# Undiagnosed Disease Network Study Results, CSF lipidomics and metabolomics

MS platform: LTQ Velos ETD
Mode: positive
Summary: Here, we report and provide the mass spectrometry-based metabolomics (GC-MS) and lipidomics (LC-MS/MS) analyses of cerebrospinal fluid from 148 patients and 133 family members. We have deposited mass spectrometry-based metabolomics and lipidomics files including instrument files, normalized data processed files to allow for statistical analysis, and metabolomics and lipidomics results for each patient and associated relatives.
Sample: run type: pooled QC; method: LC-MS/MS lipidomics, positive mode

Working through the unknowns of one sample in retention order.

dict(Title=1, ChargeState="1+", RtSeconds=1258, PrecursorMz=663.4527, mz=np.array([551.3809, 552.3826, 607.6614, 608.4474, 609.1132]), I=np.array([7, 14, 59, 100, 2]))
The ion is C42H64O4P+. This scan alone may not settle the call. Much of the strong signal is not assigned to this ion.

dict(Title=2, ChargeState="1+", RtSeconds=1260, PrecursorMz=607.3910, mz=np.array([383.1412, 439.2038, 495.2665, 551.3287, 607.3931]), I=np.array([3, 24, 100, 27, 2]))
Likely formula C38H55O4P ([M+H]+, ion C38H56O4P+). Class: Organic phosphoric acids and derivatives.
Structure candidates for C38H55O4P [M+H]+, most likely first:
  0.16 CC(C)(C)c1ccc(OP(=O)(Oc2ccc(C(C)(C)C)cc2C(C)(C)C)Oc2ccc(C(C)(C)C)cc2C(C)(C)C)cc1 (in silico)
  0.04 (2-tert-butylphenyl) bis(2,4-ditert-butylphenyl) phosphate, CC(C)(C)c1ccc(OP(=O)(Oc2ccccc2C(C)(C)C)Oc2ccc(C(C)(C)C)cc2C(C)(C)C)c(C(C)(C)C)c1
  0.80 other
Assigned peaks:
  439.2038 = C26H32O4P+ (C12H24 lost)
  495.2665 = C30H40O4P+ (C8H16 lost)
  551.3287 = C34H48O4P+ (C4H8 lost)
  607.3931 = C38H56O4P+ precursor

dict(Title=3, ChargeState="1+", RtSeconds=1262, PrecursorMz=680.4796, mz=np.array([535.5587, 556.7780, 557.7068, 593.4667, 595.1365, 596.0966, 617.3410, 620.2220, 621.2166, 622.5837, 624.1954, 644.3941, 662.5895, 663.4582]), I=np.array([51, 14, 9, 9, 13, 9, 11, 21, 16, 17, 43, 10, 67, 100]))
Best ion formula, uncertain: C42H67NO4P+. This ion alone may not settle the call.

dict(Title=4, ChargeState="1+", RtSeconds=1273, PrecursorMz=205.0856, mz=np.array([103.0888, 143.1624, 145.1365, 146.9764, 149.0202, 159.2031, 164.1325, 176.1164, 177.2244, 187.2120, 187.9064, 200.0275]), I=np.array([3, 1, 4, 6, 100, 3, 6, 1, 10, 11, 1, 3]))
Best ion formula, uncertain: C12H13O3+. Much of the strong signal is not assigned to this ion.

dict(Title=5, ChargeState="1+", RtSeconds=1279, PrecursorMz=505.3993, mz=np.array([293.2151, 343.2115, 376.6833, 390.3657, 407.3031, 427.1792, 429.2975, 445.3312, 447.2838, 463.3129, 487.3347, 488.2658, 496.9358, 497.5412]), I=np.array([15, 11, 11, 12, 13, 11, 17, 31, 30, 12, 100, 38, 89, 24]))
Best ion formula, uncertain: C30H53N2O4+. This scan alone may not settle the call. Much of the strong signal is not assigned to this ion.

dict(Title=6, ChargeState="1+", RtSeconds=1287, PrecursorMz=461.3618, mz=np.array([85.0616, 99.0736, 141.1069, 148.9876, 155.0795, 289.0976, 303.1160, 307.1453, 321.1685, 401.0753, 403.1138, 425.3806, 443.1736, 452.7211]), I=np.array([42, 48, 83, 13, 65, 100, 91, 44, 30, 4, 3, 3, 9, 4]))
The ion is C29H49O4+. This scan alone may not settle the call. Much of the strong signal is not assigned to this ion.

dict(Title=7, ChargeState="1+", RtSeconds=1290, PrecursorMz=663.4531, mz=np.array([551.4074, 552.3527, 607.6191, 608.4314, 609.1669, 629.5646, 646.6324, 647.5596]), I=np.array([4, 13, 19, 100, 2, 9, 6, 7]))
The ion is C42H64O4P+. This scan alone may not settle the call.

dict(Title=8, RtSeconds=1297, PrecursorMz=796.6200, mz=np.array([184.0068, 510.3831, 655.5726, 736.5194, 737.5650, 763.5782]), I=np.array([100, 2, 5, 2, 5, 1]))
Best ion formula, uncertain: C46H87NO7P+.

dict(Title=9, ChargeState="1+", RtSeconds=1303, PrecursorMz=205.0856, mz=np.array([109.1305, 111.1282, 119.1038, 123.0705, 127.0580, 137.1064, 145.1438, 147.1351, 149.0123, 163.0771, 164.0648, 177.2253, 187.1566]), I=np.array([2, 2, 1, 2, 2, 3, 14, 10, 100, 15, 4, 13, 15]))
Best ion formula, uncertain: C12H13O3+. This scan alone may not settle the call. Much of the strong signal is not assigned to this ion.

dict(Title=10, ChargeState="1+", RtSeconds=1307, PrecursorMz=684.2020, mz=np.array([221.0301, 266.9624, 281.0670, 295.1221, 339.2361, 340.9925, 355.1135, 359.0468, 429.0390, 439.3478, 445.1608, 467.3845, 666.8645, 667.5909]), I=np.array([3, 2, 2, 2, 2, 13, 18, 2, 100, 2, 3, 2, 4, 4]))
Reads as siloxane background ion. This scan alone may not settle the call.

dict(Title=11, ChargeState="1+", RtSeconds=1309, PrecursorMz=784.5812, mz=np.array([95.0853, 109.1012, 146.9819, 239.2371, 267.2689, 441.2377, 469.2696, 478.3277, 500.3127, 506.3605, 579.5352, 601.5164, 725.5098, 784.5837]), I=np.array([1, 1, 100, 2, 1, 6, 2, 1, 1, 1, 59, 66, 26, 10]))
Best ion formula, uncertain: C42H84NNaO8P+. Class: Glycerophospholipids.
Assigned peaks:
  146.9819 = C2H5NaO4P+
  441.2377 = C21H39NaO6P+
  579.5352 = C37H71O4+
  601.5164 = C37H70NaO4+ (C5H14NO4P lost)
  725.5098 = C39H75NaO8P+ (C3H9N lost)
  784.5837 = C42H84NNaO8P+ precursor

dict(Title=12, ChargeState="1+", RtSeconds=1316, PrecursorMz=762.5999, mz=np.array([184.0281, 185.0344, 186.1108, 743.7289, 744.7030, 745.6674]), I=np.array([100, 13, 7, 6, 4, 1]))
Best ion formula, uncertain: C42H85NO8P+. Class: Glycerophospholipids.
Assigned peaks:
  184.0281 = C8H9O3P+•

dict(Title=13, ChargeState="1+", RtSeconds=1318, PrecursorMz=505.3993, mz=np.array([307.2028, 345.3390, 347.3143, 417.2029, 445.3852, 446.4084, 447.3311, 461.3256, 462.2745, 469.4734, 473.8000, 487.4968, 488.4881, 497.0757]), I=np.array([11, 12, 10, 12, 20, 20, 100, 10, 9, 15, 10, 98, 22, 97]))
Best ion formula, uncertain: C30H53N2O4+. This scan alone may not settle the call.

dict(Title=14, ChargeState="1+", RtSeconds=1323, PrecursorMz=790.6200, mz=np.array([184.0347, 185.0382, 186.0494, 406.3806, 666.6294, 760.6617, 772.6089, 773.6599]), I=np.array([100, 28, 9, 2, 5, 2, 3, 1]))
Best ion formula, uncertain: C47H84NO8+. This scan alone may not settle the call. Much of the strong signal is not assigned to this ion.

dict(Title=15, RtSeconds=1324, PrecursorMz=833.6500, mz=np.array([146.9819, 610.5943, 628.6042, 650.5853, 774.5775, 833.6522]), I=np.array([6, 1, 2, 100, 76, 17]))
Probably SM 42:3;O2, C47H91N2O6P, as [M+Na]+.
Assigned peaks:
  146.9819 = C2H5NaO4P+
  774.5775 = C44H82NNaO6P+ (C3H9N lost)
  833.6522 = C47H91N2NaO6P+ precursor

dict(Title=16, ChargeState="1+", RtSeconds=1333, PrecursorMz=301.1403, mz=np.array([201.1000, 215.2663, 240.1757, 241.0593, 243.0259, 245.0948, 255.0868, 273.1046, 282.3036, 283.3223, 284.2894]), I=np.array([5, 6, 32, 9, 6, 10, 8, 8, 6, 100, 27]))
Best ion formula, uncertain: C16H22NaO4+. This scan alone may not settle the call.

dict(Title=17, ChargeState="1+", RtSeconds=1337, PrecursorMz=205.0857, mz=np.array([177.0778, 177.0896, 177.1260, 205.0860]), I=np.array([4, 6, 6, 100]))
Best ion formula, uncertain: C12H13O3+. This scan alone may not settle the call.

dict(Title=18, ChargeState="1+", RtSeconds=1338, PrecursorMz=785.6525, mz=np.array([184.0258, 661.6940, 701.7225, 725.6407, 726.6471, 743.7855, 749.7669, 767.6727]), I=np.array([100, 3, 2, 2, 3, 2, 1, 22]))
Best ion formula, uncertain: C45H90N2O6P+.

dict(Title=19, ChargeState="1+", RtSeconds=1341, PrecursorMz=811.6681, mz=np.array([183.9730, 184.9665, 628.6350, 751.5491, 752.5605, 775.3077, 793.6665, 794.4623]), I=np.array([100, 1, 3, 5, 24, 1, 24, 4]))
Best ion formula, uncertain: C47H92N2O6P+. This scan alone may not settle the call. Much of the strong signal is not assigned to this ion.

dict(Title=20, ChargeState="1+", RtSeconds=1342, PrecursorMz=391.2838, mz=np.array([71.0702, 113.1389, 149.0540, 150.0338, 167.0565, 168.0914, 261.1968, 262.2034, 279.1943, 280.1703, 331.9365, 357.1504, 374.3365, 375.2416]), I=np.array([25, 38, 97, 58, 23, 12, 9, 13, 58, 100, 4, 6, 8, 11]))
Best ion formula, uncertain: C24H39O4+. Much of the strong signal is not assigned to this ion.

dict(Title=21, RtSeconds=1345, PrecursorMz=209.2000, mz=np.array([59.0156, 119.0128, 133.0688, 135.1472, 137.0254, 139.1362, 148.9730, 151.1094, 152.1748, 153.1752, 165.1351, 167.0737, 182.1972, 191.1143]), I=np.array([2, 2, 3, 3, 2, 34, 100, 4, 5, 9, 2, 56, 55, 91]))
Best ion formula, uncertain: C13H25N2+. This scan alone may not settle the call. Much of the strong signal is not assigned to this ion.

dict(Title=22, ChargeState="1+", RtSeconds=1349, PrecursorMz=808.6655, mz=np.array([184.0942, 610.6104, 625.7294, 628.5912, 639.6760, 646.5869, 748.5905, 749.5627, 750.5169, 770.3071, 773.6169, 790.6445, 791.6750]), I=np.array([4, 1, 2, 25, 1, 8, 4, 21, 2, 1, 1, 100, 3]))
The ion is C48H90NO8+.

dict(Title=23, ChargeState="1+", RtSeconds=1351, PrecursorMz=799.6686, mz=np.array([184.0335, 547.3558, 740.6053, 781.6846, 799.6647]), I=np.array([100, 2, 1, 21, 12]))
The ion is C46H92N2O6P+. This scan alone may not settle the call. Much of the strong signal is not assigned to this ion.

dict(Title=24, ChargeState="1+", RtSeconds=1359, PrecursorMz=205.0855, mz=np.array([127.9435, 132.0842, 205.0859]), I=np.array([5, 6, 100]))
The ion is C12H13O3+. This scan alone may not settle the call.

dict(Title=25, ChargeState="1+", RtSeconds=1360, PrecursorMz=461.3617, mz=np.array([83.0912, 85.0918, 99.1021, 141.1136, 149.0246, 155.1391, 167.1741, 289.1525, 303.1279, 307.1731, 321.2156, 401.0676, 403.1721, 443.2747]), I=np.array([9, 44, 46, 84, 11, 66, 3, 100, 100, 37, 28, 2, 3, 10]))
Best ion formula, uncertain: C29H49O4+. This scan alone may not settle the call. Much of the strong signal is not assigned to this ion.

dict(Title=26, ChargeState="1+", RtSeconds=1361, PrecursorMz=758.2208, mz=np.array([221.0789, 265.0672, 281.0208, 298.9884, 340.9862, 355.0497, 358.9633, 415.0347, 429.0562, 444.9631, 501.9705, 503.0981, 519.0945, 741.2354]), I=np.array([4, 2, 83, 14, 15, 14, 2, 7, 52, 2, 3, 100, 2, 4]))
Reads as siloxane background ion. This scan alone may not settle the call.

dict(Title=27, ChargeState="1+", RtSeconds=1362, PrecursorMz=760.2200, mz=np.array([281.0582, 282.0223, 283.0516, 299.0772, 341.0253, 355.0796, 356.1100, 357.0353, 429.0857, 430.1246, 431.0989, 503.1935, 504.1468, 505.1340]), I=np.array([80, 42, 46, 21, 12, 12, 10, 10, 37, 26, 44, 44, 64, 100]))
Reads as siloxane background ion. This scan alone may not settle the call.

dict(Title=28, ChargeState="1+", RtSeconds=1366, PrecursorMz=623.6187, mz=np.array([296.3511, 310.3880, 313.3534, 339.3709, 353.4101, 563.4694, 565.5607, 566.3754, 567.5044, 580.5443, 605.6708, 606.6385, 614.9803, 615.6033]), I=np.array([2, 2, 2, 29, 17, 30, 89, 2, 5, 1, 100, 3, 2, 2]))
Reads as inorganic or metal-containing ion. This scan alone may not settle the call.

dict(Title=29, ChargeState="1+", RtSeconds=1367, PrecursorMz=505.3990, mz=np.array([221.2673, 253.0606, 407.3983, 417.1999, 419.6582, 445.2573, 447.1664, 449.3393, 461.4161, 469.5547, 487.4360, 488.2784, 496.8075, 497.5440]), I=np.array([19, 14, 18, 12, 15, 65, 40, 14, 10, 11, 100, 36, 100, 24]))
Best ion formula, uncertain: C30H53N2O4+. This scan alone may not settle the call. Much of the strong signal is not assigned to this ion.
